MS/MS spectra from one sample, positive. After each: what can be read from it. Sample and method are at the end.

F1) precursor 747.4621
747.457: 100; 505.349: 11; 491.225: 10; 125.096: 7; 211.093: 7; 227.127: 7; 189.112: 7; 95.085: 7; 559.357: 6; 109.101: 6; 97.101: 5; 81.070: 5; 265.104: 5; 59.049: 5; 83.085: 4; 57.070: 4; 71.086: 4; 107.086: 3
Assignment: Small ions: 125.096 C8H13O+, 109.101 C8H13+, 107.086 C8H11+, 97.101 C7H13+, 95.085 C7H11+, 83.085 C6H11+, 81.070 C6H9+, 71.086 C5H11+, 59.049 C3H7O+, 57.070 C4H9+. No formula scored well. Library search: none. Observed at 9.1 min.

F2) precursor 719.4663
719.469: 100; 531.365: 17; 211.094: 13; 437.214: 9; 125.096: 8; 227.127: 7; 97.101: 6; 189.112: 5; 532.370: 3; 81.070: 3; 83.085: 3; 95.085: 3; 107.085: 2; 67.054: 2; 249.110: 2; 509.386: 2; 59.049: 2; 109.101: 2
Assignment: Small ions: 125.096 C8H13O+, 109.101 C8H13+, 107.085 C8H11+, 97.101 C7H13+, 95.085 C7H11+, 83.085 C6H11+, 81.070 C6H9+, 67.054 C5H7+, 59.049 C3H7O+. No formula scored well. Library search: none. Observed at 9.1 min.

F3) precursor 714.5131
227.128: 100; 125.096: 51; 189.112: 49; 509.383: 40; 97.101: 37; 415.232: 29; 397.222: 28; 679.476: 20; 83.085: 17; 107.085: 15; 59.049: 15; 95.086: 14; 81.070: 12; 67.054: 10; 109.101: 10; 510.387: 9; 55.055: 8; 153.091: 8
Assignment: Ion formula probably C39H72NO10+. Observed at 9.1 min.
Peak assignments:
m/z 679.476 C39H67O9+ loss of H2O + NH3
m/z 509.383 C30H53O6+
m/z 415.232 C21H35O8+
m/z 397.222 C21H33O7+
m/z 227.128 C12H19O4+
m/z 189.112 C9H17O4+
m/z 153.091 C9H13O2+
m/z 125.096 C8H13O+
m/z 109.101 C8H13+
m/z 107.085 C8H11+
m/z 97.101 C7H13+
m/z 95.086 C7H11+
m/z 83.085 C6H11+
m/z 81.070 C6H9+
m/z 67.054 C5H7+
m/z 59.049 C3H7O+
m/z 55.055 C4H7+

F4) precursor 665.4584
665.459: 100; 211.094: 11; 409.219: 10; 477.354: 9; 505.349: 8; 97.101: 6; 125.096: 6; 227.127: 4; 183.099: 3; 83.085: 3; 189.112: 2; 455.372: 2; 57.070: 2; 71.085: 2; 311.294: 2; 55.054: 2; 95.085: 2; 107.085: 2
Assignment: Ion formula probably C36H66NaO9+. Observed at 9.1 min.
Peak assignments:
m/z 665.459 C36H66NaO9+ precursor
m/z 505.349 C28H50NaO6+
m/z 477.354 C27H50NaO5+
m/z 455.372 C27H51O5+
m/z 409.219 C20H34NaO7+
m/z 311.294 C20H39O2+
m/z 227.127 C12H19O4+
m/z 211.094 C9H16NaO4+
m/z 189.112 C9H17O4+
m/z 183.099 C8H16NaO3+
m/z 125.096 C8H13O+
m/z 107.085 C8H11+
m/z 97.101 C7H13+
m/z 95.085 C7H11+
m/z 83.085 C6H11+
m/z 71.085 C5H11+
m/z 57.070 C4H9+
m/z 55.054 C4H7+

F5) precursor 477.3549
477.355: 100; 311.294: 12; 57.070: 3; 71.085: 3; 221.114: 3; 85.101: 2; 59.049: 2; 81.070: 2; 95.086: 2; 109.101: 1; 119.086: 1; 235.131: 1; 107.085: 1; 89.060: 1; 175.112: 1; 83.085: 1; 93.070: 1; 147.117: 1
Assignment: C27H50NaO5+; most likely C27H50O5 as [M+Na]+. No structure assigned. (p = 0.74). Observed at 9.1 min.
Peak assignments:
m/z 477.355 C27H50NaO5+ precursor
m/z 311.294 C20H39O2+
m/z 235.131 C12H20NaO3+
m/z 221.114 C11H18NaO3+
m/z 175.112 C12H15O+
m/z 147.117 C11H15+
m/z 119.086 C9H11+
m/z 109.101 C8H13+
m/z 107.085 C8H11+
m/z 95.086 C7H11+
m/z 93.070 C7H9+
m/z 85.101 C6H13+
m/z 83.085 C6H11+
m/z 81.070 C6H9+
m/z 71.085 C5H11+
m/z 59.049 C3H7O+
m/z 57.070 C4H9+

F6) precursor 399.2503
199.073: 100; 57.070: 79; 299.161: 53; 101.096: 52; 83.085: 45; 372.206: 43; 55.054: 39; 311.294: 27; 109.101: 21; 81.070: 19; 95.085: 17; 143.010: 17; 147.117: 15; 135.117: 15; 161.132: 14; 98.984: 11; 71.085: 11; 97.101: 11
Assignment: Likely Tri(butoxyethyl)phosphate, CCCCOCCOP(=O)(OCCOCCCC)OCCOCCCC (C18H39O7P, [M+H]+). (p = 0.80). Observed at 9.1 min.
Structure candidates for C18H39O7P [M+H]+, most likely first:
Tri(butoxyethyl)phosphate, CCCCOCCOP(=O)(OCCOCCCC)OCCOCCCC 80%
tris[2-(2-methylpropoxy)ethyl] phosphate, CC(C)COCCOP(=O)(OCCOCC(C)C)OCCOCC(C)C 4%
other 16%
Peak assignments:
m/z 299.161 C12H28O6P+ (*OP(=O)(OCCOCCCC)OCCOCCCC)
m/z 199.073 C6H16O5P+
m/z 161.132 C12H17+
m/z 147.117 C11H15+
m/z 143.010 C2H8O5P+
m/z 135.117 C10H15+
m/z 109.101 C8H13+
m/z 101.096 C6H13O+ (*CCOCCCC)
m/z 98.984 H4O4P+
m/z 97.101 C7H13+
m/z 95.085 C7H11+
m/z 83.085 C6H11+
m/z 81.070 C6H9+
m/z 71.085 C5H11+
m/z 57.070 C4H9+ (*CCCC)
m/z 55.054 C4H7+

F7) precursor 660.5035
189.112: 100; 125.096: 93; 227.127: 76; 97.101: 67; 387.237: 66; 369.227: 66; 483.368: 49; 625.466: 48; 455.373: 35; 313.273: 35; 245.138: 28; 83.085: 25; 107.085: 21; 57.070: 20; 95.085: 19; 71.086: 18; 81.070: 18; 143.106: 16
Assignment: Ion formula probably C36H70NO9+. Observed at 9.1 min.
Peak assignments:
m/z 625.466 C36H65O8+ loss of H2O + NH3
m/z 483.368 C28H51O6+
m/z 455.373 C27H51O5+
m/z 387.237 C20H35O7+
m/z 313.273 C19H37O3+
m/z 245.138 C12H21O5+
m/z 227.127 C12H19O4+
m/z 189.112 C9H17O4+
m/z 143.106 C8H15O2+
m/z 125.096 C8H13O+
m/z 107.085 C8H11+
m/z 97.101 C7H13+
m/z 95.085 C7H11+
m/z 83.085 C6H11+
m/z 81.070 C6H9+
m/z 71.086 C5H11+
m/z 57.070 C4H9+

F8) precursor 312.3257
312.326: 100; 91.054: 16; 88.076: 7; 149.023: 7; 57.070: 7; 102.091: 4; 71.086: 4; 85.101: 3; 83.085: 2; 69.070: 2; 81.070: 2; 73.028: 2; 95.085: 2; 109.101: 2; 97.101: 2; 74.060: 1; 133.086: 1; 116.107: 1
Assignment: Ion formula C20H42NO+; adduct and structure open. (p = 0.99). Observed at 9.2 min.
Peak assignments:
m/z 312.326 C20H42NO+ precursor
m/z 116.107 C6H14NO+
m/z 109.101 C8H13+
m/z 102.091 C5H12NO+
m/z 97.101 C7H13+
m/z 95.085 C7H11+
m/z 88.076 C4H10NO+
m/z 85.101 C6H13+
m/z 83.085 C6H11+
m/z 81.070 C6H9+
m/z 74.060 C3H8NO+
m/z 71.086 C5H11+
m/z 69.070 C5H9+
m/z 57.070 C4H9+

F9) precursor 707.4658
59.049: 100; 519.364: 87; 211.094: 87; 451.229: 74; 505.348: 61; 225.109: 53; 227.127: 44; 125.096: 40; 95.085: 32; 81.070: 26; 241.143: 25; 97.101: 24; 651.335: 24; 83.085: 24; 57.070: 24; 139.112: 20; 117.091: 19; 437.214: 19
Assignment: Small ions: 139.112 C9H15O+, 125.096 C8H13O+, 117.091 C6H13O2+, 97.101 C7H13+, 95.085 C7H11+, 83.085 C6H11+, 81.070 C6H9+, 59.049 C3H7O+, 57.070 C4H9+. No formula scored well. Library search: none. Observed at 9.2 min.

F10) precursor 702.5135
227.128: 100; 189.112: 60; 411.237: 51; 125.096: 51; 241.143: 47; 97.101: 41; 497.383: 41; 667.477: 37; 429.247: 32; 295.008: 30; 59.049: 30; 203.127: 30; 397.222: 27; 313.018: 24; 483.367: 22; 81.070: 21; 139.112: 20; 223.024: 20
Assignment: Ion formula probably C38H72NO10+. Observed at 9.2 min.
Peak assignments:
m/z 667.477 C38H67O9+ loss of H2O + NH3
m/z 497.383 C29H53O6+
m/z 483.367 C28H51O6+
m/z 429.247 C22H37O8+
m/z 241.143 C13H21O4+
m/z 227.128 C12H19O4+
m/z 223.024 C10H7O6+
m/z 203.127 C10H19O4+
m/z 189.112 C9H17O4+
m/z 139.112 C9H15O+
m/z 125.096 C8H13O+
m/z 97.101 C7H13+
m/z 81.070 C6H9+
m/z 59.049 C3H7O+

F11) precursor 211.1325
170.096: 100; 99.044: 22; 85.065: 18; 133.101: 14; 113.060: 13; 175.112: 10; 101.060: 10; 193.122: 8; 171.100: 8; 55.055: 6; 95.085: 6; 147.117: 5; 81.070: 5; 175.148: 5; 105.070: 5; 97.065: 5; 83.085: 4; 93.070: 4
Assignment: C12H19O3+; most likely C12H18O3 as [M+H]+. No structure assigned. Much of the strong signal is not assigned to this ion. Observed at 9.2 min.

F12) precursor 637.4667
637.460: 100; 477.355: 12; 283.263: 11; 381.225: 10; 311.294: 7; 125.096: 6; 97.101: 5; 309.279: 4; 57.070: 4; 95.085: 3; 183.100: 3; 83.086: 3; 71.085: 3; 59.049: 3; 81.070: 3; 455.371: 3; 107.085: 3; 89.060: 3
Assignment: Small ions: 125.096 C8H13O+, 107.085 C8H11+, 97.101 C7H13+, 95.085 C7H11+, 89.060 C4H9O2+, 83.086 C6H11+, 81.070 C6H9+, 71.085 C5H11+, 59.049 C3H7O+, 57.070 C4H9+. Often a marker: 89.060 (polyethylene glycol unit); isomers are possible. No formula scored well. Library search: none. Observed at 9.2 min.

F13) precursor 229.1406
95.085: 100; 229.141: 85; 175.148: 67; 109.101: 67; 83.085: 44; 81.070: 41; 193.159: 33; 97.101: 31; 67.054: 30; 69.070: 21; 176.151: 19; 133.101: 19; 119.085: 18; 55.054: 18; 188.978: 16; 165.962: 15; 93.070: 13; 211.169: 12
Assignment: No formula scored well. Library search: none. Observed at 9.2 min.

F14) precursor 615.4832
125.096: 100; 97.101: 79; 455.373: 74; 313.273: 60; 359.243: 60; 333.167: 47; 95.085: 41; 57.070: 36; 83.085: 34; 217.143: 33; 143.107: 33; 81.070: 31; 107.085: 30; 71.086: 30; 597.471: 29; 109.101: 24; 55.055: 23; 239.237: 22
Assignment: Ion formula probably C35H67O8+. Observed at 9.2 min.
Peak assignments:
m/z 597.471 C35H65O7+ loss of H2O
m/z 455.373 C27H51O5+
m/z 359.243 C19H35O6+
m/z 313.273 C19H37O3+
m/z 239.237 C16H31O+
m/z 217.143 C11H21O4+
m/z 143.107 C8H15O2+
m/z 125.096 C8H13O+
m/z 109.101 C8H13+
m/z 107.085 C8H11+
m/z 97.101 C7H13+
m/z 95.085 C7H11+
m/z 83.085 C6H11+
m/z 81.070 C6H9+
m/z 71.086 C5H11+
m/z 57.070 C4H9+
m/z 55.055 C4H7+

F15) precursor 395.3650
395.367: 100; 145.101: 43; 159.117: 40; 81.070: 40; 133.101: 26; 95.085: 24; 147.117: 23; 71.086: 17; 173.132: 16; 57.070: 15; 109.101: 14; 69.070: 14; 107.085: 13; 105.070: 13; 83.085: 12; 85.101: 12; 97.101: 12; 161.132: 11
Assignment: C29H47+; most likely C29H50O2 as [M+H-2H2O]+. No structure assigned. Likely class: Steroids and steroid derivatives. (p = 0.86). Observed at 9.3 min.
Peak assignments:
m/z 395.367 C29H47+ precursor
m/z 173.132 C13H17+
m/z 161.132 C12H17+
m/z 159.117 C12H15+
m/z 147.117 C11H15+
m/z 145.101 C11H13+
m/z 133.101 C10H13+
m/z 109.101 C8H13+
m/z 107.085 C8H11+
m/z 105.070 C8H9+
m/z 97.101 C7H13+
m/z 95.085 C7H11+
m/z 85.101 C6H13+
m/z 83.085 C6H11+
m/z 81.070 C6H9+
m/z 71.086 C5H11+
m/z 69.070 C5H9+
m/z 57.070 C4H9+

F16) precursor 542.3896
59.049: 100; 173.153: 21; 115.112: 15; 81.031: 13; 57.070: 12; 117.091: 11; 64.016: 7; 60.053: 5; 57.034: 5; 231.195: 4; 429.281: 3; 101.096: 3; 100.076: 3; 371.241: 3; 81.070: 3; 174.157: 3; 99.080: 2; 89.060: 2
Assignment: Ion formula probably C26H56NO10+. The call may need more than this one scan. (p = 0.64). Observed at 9.3 min.
Peak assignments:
m/z 231.195 C13H27O3+
m/z 173.153 C10H21O2+
m/z 117.091 C6H13O2+
m/z 115.112 C7H15O+
m/z 59.049 C3H7O+
m/z 57.070 C4H9+
m/z 57.034 C3H5O+

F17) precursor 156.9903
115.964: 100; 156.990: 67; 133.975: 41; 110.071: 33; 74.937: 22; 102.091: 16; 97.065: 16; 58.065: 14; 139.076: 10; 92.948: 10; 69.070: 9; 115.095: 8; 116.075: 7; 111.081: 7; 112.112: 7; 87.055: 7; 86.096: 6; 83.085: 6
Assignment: Likely inorganic or metal-containing ion. A better scan would help confirm this. (p = 0.78). Observed at 9.3 min.

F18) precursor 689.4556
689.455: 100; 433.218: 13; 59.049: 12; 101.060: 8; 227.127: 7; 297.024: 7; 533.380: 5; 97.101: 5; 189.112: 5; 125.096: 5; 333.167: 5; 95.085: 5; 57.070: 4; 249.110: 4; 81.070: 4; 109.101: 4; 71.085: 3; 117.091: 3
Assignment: Small ions: 125.096 C8H13O+, 117.091 C6H13O2+, 109.101 C8H13+, 101.060 C5H9O2+, 97.101 C7H13+, 95.085 C7H11+, 81.070 C6H9+, 71.085 C5H11+, 59.049 C3H7O+, 57.070 C4H9+. No formula scored well. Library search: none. Observed at 9.3 min.

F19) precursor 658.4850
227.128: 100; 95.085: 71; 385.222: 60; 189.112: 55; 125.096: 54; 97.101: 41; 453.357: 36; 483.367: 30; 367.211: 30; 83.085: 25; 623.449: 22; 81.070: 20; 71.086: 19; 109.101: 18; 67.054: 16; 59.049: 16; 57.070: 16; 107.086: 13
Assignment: Ion formula probably C36H68NO9+. Observed at 9.3 min.
Peak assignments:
m/z 623.449 C36H63O8+ loss of H2O + NH3
m/z 483.367 C28H51O6+
m/z 453.357 C27H49O5+
m/z 385.222 C20H33O7+
m/z 227.128 C12H19O4+
m/z 189.112 C9H17O4+
m/z 125.096 C8H13O+
m/z 109.101 C8H13+
m/z 107.086 C8H11+
m/z 97.101 C7H13+
m/z 95.085 C7H11+
m/z 83.085 C6H11+
m/z 81.070 C6H9+
m/z 71.086 C5H11+
m/z 67.054 C5H7+
m/z 59.049 C3H7O+
m/z 57.070 C4H9+

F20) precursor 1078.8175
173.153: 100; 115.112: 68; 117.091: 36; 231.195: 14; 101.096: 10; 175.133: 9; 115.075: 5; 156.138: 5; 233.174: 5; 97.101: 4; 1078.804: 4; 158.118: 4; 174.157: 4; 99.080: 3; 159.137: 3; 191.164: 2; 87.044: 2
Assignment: Small ions: 173.153 C10H21O2+, 117.091 C6H13O2+, 115.112 C7H15O+, 115.075 C6H11O2+, 101.096 C6H13O+. No formula scored well. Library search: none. Observed at 9.3 min.

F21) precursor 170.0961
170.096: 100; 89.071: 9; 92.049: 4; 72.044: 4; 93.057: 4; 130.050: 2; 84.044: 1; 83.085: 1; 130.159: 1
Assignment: Ion formula C12H12N+; adduct and structure open. Possibly formed in the source. Observed at 9.3 min.

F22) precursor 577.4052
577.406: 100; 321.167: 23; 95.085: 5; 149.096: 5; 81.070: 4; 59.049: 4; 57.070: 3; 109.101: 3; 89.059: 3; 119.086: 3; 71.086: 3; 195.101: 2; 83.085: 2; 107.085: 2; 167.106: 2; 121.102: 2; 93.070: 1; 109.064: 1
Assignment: Ion formula probably C32H58NaO7+. (p = 0.56). Observed at 9.3 min.
Peak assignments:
m/z 577.406 C32H58NaO7+ precursor
m/z 321.167 C16H26NaO5+
m/z 195.101 C11H15O3+
m/z 167.106 C10H15O2+
m/z 149.096 C10H13O+
m/z 121.102 C9H13+
m/z 119.086 C9H11+
m/z 109.101 C8H13+
m/z 109.064 C7H9O+
m/z 107.085 C8H11+
m/z 95.085 C7H11+
m/z 93.070 C7H9+
m/z 83.085 C6H11+
m/z 81.070 C6H9+
m/z 71.086 C5H11+
m/z 59.049 C3H7O+
m/z 57.070 C4H9+

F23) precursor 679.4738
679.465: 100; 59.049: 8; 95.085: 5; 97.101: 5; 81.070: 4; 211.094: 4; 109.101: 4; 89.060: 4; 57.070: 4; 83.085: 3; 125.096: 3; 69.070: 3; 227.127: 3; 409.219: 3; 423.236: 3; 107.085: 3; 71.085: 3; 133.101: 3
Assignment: Small ions: 133.101 C10H13+, 125.096 C8H13O+, 109.101 C8H13+, 107.085 C8H11+, 97.101 C7H13+, 95.085 C7H11+, 89.060 C4H9O2+, 83.085 C6H11+, 81.070 C6H9+, 71.085 C5H11+, 69.070 C5H9+, 59.049 C3H7O+, 57.070 C4H9+. Often a marker: 89.060 (polyethylene glycol unit); isomers are possible. Formula candidates: C37H68NaO9+ (score 0.31, explains 100%). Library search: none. Observed at 9.3 min.

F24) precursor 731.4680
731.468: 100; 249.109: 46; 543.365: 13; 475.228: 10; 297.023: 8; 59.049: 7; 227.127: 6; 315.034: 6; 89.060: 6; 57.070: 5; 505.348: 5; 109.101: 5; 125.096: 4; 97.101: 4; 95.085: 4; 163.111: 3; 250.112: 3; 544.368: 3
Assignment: Ion formula probably C40H68NaO10+. This ion alone may not settle the call. (p = 0.69). Observed at 9.3 min.
Peak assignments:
m/z 731.468 C40H68NaO10+ precursor
m/z 543.365 C31H52NaO6+
m/z 505.348 C28H50NaO6+
m/z 475.228 C24H36NaO8+
m/z 315.034 C12H11O10+
m/z 297.023 C12H9O9+
m/z 249.109 C12H18NaO4+
m/z 227.127 C12H19O4+
m/z 163.111 C11H15O+
m/z 125.096 C8H13O+
m/z 109.101 C8H13+
m/z 97.101 C7H13+
m/z 95.085 C7H11+
m/z 59.049 C3H7O+
m/z 57.070 C4H9+

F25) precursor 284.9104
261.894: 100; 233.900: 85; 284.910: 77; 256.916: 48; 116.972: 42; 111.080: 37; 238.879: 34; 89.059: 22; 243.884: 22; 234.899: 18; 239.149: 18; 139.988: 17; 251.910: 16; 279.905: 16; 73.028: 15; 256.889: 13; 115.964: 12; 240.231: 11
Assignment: Likely inorganic or metal-containing ion. (p = 0.80). Observed at 9.3 min.

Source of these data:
Source given for the study: built environment
MS platform: Q Exactive
Sample: surface location: floor_addIfOfficeOrLab; setting: office building; method: C18 positive ESI Q Exactive Plus; extract: 50% ethanol; material: cloth surface swab
Project: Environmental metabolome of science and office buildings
Tags: built environment
